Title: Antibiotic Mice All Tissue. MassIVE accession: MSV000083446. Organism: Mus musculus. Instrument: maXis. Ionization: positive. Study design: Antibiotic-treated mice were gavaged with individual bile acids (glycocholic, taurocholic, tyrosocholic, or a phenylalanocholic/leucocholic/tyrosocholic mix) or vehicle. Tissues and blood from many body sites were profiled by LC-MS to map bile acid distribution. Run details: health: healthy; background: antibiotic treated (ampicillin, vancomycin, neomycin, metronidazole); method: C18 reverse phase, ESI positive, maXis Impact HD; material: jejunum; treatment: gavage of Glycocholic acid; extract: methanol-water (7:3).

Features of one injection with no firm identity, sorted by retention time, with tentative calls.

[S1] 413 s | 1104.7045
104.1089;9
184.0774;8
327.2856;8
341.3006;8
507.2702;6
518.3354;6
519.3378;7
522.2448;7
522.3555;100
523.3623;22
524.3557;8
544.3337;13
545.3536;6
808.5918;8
Ion formula C56H104N3O14P2+; adduct and structure open. Another ion of the same compound would help confirm this. Some main peaks are unassigned, so the spectrum may be mixed.

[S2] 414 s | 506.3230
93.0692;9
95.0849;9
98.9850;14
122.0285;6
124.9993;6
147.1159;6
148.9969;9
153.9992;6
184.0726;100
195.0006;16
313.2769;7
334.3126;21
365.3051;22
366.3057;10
Ion formula probably C25H49NO7P+. Likely class: Glycerophospholipids.
Annotated peaks: 365.3051 C23H41O3+; 334.3126 C22H40NO+; 184.0726 C5H15NO4P+; 147.1159 C11H15+; 124.9993 C2H6O4P+; 98.9850 H4O4P+; 95.0849 C7H11+; 93.0692 C7H9+

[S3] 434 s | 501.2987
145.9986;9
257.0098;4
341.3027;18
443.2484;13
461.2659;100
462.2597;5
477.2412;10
Ion formula probably C24H47NaO7P+. Another ion of the same compound would help confirm this.

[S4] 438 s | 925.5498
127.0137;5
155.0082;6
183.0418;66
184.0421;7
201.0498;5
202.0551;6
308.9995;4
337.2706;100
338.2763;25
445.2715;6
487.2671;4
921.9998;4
Ion formula probably C46H87O14P2+. Another ion of the same compound would help confirm this.
Annotated peaks: 337.2706 C21H37O3+; 183.0418 C5H12O5P+

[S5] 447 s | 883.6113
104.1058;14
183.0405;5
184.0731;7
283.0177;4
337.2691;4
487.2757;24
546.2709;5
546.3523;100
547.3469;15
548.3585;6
Ion formula probably C48H88N2O10P+. This scan alone may not settle the call.
Annotated peaks: 546.3523 C28H53NO7P+; 487.2757 C20H44N2O9P+; 337.2691 C16H37N2O5+; 184.0731 C5H15NO4P+; 104.1058 C5H14NO+

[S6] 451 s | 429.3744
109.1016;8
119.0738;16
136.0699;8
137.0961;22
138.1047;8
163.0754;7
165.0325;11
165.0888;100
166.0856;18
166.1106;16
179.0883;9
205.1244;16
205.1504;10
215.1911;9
Ion formula C29H49O2+; adduct and structure open. This scan alone may not settle the call. Some main peaks are unassigned, so the spectrum may be mixed.

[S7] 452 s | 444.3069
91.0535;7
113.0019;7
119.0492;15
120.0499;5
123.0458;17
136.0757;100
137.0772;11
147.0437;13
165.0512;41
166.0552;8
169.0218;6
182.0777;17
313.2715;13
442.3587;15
Tentatively the lipid FA 18:2 amide of tyrosine (C27H41NO4, [M+H]+). This scan alone may not settle the call.
Annotated peaks: 313.2715 C19H37O3+; 147.0437 C9H7O2+; 136.0757 C8H10NO+; 119.0492 C8H7O+; 91.0535 C7H7+

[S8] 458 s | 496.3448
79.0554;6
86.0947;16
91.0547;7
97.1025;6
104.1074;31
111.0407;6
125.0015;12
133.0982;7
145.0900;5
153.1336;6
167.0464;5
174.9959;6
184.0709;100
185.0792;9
Small ions: 104.1074 C5H14NO+, 91.0547 C7H7+, 79.0554 C6H7+. No formula scored well. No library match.

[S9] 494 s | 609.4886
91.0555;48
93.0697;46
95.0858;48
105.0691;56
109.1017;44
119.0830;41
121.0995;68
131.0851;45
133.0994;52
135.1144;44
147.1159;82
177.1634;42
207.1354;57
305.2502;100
Ion formula C40H65O4+; adduct and structure open.

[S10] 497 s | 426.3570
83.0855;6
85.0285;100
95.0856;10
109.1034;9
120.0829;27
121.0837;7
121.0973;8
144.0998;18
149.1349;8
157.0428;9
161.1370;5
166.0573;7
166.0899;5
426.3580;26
Ion formula C25H48NO4+; adduct and structure open. Likely class: Fatty Acyls. This scan alone may not settle the call.
Annotated peaks: 426.3580 C25H48NO4+ (precursor); 95.0856 C7H11+; 85.0285 C4H5O2+; 83.0855 C6H11+
